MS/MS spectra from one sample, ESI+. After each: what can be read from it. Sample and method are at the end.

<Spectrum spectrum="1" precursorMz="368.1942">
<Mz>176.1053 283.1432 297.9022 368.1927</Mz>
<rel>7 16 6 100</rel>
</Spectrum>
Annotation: Ion formula probably C19H27N3NaO3+. Confidence 0.55. Observed at 2.8 min.
Assigned peaks: 176.1053 = C9H15NNaO+ loss of C10H12N2O2 | 283.1432 = C17H19N2O2+ loss of C2H8NNaO | 368.1927 = precursor

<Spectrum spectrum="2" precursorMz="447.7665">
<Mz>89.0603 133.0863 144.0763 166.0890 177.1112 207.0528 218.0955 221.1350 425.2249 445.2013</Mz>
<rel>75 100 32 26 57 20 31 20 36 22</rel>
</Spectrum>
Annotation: Fragments with one fitting formula: 133.0863 C6H13O3+, 89.0603 C4H9O2+. Observed at 3.7 min.

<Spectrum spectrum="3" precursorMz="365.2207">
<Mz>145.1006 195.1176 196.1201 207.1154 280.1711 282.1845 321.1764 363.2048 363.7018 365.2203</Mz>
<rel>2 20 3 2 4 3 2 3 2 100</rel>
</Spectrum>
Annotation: Fragments with one fitting formula: 145.1006 C11H13+. Formula candidates: C23H29N2O2+, score 0.15. Observed at 5.0 min.

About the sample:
Mass spectrometer: impact
Run details: blank or medium control
Method: C18 RP-UHPLC positive maXis Impact
